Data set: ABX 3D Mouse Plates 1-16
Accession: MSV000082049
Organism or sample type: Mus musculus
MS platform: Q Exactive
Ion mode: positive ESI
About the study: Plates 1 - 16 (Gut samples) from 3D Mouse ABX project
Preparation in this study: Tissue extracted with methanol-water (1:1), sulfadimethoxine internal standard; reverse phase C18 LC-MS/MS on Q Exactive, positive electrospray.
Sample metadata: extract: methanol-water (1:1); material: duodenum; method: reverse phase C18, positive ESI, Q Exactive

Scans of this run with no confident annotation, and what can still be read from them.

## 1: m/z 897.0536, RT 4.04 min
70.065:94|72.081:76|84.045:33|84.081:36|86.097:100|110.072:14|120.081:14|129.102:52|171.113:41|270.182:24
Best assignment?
Low-mass fragments fit 171.113 C8H15N2O2+, 120.081 C8H10N+, 110.072 C5H8N3+, 86.097 C5H12N+, 84.081 C5H10N+, 84.045 C4H6NO+, 72.081 C4H10N+, 70.065 C4H8N+. Often a marker: 86.097 (leucine or isoleucine immonium), 84.081 (lysine or pipecolate immonium), 84.045 (glutamate or glutamine fragment); isomers are possible. No formula scored well. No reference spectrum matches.

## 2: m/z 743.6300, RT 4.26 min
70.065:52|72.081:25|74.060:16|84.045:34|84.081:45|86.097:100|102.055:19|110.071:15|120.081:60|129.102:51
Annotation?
Low-mass fragments fit 120.081 C8H10N+, 110.071 C5H8N3+, 102.055 C4H8NO2+, 86.097 C5H12N+, 84.081 C5H10N+, 84.045 C4H6NO+, 74.060 C3H8NO+, 72.081 C4H10N+, 70.065 C4H8N+. Often a marker: 120.081 (phenylalanine immonium), 86.097 (leucine or isoleucine immonium), 84.081 (lysine or pipecolate immonium); isomers are possible. Ranked ion formulas (unconfirmed): C46H83N2O5+ 0.39. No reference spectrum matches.

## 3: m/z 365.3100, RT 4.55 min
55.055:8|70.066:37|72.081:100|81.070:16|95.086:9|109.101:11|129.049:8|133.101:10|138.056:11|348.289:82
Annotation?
Low-mass fragments fit 133.101 C10H13+, 109.101 C8H13+, 95.086 C7H11+, 81.070 C6H9+, 72.081 C4H10N+, 70.066 C4H8N+, 55.055 C4H7+. Often a marker: 70.066 (proline immonium); isomers are possible. No formula scored well. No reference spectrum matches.

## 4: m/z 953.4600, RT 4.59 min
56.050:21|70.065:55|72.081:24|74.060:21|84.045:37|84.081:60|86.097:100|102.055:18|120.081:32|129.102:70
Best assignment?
Low-mass fragments fit 120.081 C8H10N+, 102.055 C4H8NO2+, 86.097 C5H12N+, 84.081 C5H10N+, 84.045 C4H6NO+, 74.060 C3H8NO+, 72.081 C4H10N+, 70.065 C4H8N+, 56.050 C3H6N+. Often a marker: 120.081 (phenylalanine immonium), 86.097 (leucine or isoleucine immonium), 84.081 (lysine or pipecolate immonium); isomers are possible. No formula scored well. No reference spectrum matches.

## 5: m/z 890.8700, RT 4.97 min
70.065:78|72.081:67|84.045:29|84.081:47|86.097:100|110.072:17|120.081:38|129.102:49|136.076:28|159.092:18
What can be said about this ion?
Low-mass fragments fit 159.092 C10H11N2+, 136.076 C8H10NO+, 120.081 C8H10N+, 110.072 C5H8N3+, 86.097 C5H12N+, 84.081 C5H10N+, 84.045 C4H6NO+, 72.081 C4H10N+, 70.065 C4H8N+. Often a marker: 159.092 (tryptophan immonium), 136.076 (tyrosine immonium), 120.081 (phenylalanine immonium); isomers are possible. No formula scored well. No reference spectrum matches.

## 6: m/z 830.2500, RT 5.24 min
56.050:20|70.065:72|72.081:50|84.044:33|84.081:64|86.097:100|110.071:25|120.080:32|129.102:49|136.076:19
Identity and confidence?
Low-mass fragments fit 136.076 C8H10NO+, 120.080 C8H10N+, 110.071 C5H8N3+, 86.097 C5H12N+, 84.081 C5H10N+, 84.044 C4H6NO+, 72.081 C4H10N+, 70.065 C4H8N+, 56.050 C3H6N+. Often a marker: 136.076 (tyrosine immonium), 120.080 (phenylalanine immonium), 110.071 (histidine immonium); isomers are possible. No formula scored well. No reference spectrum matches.

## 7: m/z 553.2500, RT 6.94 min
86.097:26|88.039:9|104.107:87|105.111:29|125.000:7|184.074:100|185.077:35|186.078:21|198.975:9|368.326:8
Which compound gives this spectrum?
Low-mass fragments fit 104.107 C5H14NO+, 88.039 C3H6NO2+, 86.097 C5H12N+. Often a marker: 104.107 (choline); isomers are possible. No formula scored well. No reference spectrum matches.
